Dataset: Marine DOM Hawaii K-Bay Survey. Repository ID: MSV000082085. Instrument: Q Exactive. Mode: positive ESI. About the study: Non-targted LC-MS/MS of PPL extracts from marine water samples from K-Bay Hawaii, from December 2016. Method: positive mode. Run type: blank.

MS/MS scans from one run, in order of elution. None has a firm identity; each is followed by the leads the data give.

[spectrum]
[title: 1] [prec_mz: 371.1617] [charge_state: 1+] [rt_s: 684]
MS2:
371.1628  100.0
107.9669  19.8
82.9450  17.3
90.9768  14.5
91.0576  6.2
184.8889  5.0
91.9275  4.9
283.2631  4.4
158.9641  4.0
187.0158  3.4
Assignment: Reads as siloxane background ion. A better scan would help confirm this.

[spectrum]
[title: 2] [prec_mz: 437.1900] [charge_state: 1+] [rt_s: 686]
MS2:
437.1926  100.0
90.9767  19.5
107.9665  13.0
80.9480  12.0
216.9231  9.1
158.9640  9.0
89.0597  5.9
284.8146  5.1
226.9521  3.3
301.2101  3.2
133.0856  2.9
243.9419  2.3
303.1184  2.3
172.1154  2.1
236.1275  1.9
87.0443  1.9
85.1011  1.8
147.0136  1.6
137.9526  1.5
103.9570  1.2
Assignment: No confident formula. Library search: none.

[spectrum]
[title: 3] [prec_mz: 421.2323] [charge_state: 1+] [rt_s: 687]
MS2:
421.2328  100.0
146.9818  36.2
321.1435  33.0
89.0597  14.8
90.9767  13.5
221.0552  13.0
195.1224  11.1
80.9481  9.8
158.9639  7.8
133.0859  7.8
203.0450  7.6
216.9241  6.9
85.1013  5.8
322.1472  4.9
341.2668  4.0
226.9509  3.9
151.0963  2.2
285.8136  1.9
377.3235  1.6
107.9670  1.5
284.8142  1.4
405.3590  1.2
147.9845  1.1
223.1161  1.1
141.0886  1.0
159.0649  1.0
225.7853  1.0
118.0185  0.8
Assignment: Likely Tri(butoxyethyl)phosphate, CCCCOCCOP(=O)(OCCOCCCC)OCCOCCCC or a close isomer (C18H39O7P, [M+Na]+).
Fragment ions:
  m/z 85.1013 C6H13+
  m/z 89.0597 C4H9O2+
  m/z 133.0859 C6H13O3+
  m/z 146.9818 C2H5NaO4P+
  m/z 151.0963 C6H15O4+
  m/z 203.0450 C6H13NaO4P+
  m/z 221.0552 C6H15NaO5P+
  m/z 321.1435 C12H27NaO6P+ (loss of C6H12O)
  m/z 341.2668 C18H38NaO4+ (loss of HPO3)
  m/z 421.2328 C18H39NaO7P+ precursor
Structure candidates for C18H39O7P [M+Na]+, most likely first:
  0.37 Tri(butoxyethyl)phosphate, CCCCOCCOP(=O)(OCCOCCCC)OCCOCCCC
  0.06 tris[2-(2-methylpropoxy)ethyl] phosphate, CC(C)COCCOP(=O)(OCCOCC(C)C)OCCOCC(C)C
  0.04 tris(6-hydroxyhexyl) phosphate, O=P(OCCCCCCO)(OCCCCCCO)OCCCCCCO
  0.53 other

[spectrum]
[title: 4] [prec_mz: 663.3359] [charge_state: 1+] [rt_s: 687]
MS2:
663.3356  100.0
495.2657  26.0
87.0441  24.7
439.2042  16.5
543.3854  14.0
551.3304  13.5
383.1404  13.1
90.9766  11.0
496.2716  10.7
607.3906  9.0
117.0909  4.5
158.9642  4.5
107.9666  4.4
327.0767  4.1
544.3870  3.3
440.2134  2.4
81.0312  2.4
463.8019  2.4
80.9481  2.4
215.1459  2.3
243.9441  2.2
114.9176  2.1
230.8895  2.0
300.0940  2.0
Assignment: Best ion formula, uncertain: C31H47N6O10+. This spectrum alone may not be enough to confirm it.
Fragment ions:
  m/z 87.0441 C4H7O2+
  m/z 117.0909 C6H13O2+
  m/z 383.1404 C12H23N4O10+
  m/z 440.2134 C19H30N5O7+
  m/z 495.2657 C20H39N4O10+ (loss of C11H8N2)
  m/z 551.3304 C29H47N2O8+ (loss of C2N4O2)
  m/z 663.3356 C31H47N6O10+ precursor

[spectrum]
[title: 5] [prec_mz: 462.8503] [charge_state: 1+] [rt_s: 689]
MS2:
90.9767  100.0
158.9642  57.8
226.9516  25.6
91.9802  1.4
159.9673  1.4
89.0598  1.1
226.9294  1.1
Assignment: Probably not a sample metabolite as such: salt cluster ion, C4H8O10Cl2Na6K+.

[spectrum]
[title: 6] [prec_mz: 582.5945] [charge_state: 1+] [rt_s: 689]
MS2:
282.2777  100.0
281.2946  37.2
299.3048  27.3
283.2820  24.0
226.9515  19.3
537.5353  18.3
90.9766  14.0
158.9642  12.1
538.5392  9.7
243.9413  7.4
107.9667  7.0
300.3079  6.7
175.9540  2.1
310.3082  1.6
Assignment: Likely N-[2-(hexadecanoylamino)ethyl]octadecanamide, CCCCCCCCCCCCCCCCCC(=O)NCCNC(=O)CCCCCCCCCCCCCCC or a close isomer (C36H72N2O2, [M+NH4]+).
Fragment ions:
  m/z 281.2946 C18H37N2+
  m/z 282.2777 C18H36NO+
  m/z 299.3048 C18H39N2O+
  m/z 537.5353 C34H69N2O2+ (loss of C2H7N)
Structure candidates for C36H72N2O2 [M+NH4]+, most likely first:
  0.72 N-[2-(hexadecanoylamino)ethyl]octadecanamide, CCCCCCCCCCCCCCCCCC(=O)NCCNC(=O)CCCCCCCCCCCCCCC
  0.28 other

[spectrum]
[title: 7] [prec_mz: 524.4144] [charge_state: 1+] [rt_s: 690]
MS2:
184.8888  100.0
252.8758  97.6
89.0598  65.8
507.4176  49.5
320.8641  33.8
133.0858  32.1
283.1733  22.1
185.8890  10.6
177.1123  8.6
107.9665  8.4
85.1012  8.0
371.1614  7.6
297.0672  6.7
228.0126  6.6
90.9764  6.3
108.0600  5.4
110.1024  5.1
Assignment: No confident formula. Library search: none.

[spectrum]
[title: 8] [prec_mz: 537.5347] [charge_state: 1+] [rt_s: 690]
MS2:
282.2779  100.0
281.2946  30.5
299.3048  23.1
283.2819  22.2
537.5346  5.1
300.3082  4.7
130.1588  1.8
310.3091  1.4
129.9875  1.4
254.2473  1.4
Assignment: [M+H]+ of C34H68N2O2; a weak lead is N-[2-(hexadecanoylamino)ethyl]hexadecanamide, CCCCCCCCCCCCCCCC(=O)NCCNC(=O)CCCCCCCCCCCCCCC or something close to it. Class: Fatty Acyls.
Fragment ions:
  m/z 281.2946 C18H37N2+
  m/z 282.2779 C18H36NO+
  m/z 299.3048 C18H39N2O+
  m/z 537.5346 C34H69N2O2+ precursor
Structure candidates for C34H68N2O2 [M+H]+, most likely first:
  0.68 N-[2-(hexadecanoylamino)ethyl]hexadecanamide, CCCCCCCCCCCCCCCC(=O)NCCNC(=O)CCCCCCCCCCCCCCC
  0.32 other

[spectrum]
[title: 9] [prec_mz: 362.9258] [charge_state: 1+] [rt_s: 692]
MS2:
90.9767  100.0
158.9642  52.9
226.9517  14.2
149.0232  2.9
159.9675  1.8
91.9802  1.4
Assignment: Probably not a sample metabolite as such: salt cluster ion, C5H5O10Na6+.

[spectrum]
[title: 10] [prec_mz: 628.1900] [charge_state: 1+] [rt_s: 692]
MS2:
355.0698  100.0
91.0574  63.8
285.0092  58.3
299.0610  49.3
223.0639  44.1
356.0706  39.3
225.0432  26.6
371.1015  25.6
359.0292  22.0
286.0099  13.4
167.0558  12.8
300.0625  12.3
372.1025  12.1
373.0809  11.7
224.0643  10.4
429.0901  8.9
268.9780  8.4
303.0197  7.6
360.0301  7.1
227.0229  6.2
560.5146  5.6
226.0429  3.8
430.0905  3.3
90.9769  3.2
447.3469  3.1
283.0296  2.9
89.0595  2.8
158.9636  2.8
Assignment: Reads as siloxane background ion.

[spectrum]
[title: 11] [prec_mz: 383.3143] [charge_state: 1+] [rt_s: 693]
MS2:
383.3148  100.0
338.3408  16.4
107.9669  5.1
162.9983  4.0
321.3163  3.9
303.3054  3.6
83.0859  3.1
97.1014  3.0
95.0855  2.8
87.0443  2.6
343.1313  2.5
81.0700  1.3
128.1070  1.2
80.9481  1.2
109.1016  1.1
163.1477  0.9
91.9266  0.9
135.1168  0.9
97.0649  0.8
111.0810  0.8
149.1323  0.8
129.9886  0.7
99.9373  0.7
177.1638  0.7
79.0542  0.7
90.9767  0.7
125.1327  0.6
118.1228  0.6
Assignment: Best ion formula, uncertain: C23H43O4+. This spectrum alone may not be enough to confirm it.

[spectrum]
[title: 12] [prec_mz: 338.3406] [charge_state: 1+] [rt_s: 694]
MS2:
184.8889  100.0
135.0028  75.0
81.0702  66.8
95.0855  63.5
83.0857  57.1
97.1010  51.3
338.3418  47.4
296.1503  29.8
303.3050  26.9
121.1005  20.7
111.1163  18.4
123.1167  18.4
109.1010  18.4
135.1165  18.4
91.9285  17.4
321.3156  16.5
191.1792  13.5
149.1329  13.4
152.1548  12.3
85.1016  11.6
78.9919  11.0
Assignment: The ion is C22H44NO+.
Fragment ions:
  m/z 81.0702 C6H9+
  m/z 83.0857 C6H11+
  m/z 85.1016 C6H13+
  m/z 95.0855 C7H11+
  m/z 97.1010 C7H13+
  m/z 109.1010 C8H13+
  m/z 111.1163 C8H15+
  m/z 121.1005 C9H13+
  m/z 123.1167 C9H15+
  m/z 135.1165 C10H15+
  m/z 149.1329 C11H17+ (loss of C11H27NO)
  m/z 303.3050 C22H39+ (loss of H2O + NH3)
  m/z 321.3156 C22H41O+ (loss of NH3)
  m/z 338.3418 C22H44NO+ precursor

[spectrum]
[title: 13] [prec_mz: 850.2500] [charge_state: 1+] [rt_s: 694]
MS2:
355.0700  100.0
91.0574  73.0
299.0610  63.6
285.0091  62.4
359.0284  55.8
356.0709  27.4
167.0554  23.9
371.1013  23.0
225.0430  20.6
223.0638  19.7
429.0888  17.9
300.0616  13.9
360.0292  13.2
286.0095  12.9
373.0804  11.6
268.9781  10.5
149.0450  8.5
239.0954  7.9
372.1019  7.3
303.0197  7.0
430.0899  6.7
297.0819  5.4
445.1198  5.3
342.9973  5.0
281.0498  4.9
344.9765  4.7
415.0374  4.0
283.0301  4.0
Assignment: Reads as siloxane background ion.

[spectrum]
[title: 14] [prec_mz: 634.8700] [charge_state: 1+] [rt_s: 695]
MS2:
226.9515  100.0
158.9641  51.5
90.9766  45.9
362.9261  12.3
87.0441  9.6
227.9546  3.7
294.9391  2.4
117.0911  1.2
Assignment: Reads as inorganic or metal-containing ion.

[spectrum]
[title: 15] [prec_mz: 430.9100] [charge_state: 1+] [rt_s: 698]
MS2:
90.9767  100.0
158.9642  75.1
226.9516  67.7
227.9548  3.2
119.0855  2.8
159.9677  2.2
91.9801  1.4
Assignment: Reads as inorganic or metal-containing ion.

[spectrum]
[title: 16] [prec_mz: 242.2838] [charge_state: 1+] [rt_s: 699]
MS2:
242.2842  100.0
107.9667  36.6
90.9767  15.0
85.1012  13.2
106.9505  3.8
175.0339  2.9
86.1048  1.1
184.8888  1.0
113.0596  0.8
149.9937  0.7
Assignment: The ion is C16H36N+.

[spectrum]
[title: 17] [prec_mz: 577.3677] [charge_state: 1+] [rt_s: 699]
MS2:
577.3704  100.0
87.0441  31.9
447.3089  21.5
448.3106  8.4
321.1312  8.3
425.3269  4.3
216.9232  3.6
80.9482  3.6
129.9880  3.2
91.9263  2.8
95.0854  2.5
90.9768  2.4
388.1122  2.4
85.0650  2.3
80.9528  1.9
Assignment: Best ion formula, uncertain: C31H54NaO8+.
Fragment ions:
  m/z 85.0650 C5H9O+
  m/z 87.0441 C4H7O2+
  m/z 95.0854 C7H11+
  m/z 321.1312 C15H22NaO6+
  m/z 425.3269 C25H45O5+ (loss of C6H9NaO3)
  m/z 577.3704 C31H54NaO8+ precursor

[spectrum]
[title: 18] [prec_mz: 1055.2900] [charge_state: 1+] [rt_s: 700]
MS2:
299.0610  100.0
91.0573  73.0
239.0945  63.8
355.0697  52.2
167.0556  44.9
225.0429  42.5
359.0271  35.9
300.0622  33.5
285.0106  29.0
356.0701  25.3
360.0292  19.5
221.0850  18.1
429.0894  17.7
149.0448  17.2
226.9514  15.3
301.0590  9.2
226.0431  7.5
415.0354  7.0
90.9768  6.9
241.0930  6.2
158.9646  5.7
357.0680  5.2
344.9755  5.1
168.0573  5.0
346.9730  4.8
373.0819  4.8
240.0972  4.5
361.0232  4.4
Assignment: Reads as siloxane background ion.

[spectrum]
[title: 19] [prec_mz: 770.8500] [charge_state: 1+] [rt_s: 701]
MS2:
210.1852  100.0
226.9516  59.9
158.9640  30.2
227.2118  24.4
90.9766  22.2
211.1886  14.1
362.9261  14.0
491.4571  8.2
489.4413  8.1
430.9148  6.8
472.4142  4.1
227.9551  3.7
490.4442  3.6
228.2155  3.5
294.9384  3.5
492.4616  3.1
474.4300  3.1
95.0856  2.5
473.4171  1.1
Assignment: Probably not a sample metabolite as such: salt cluster ion, C11H11O22Na12+.
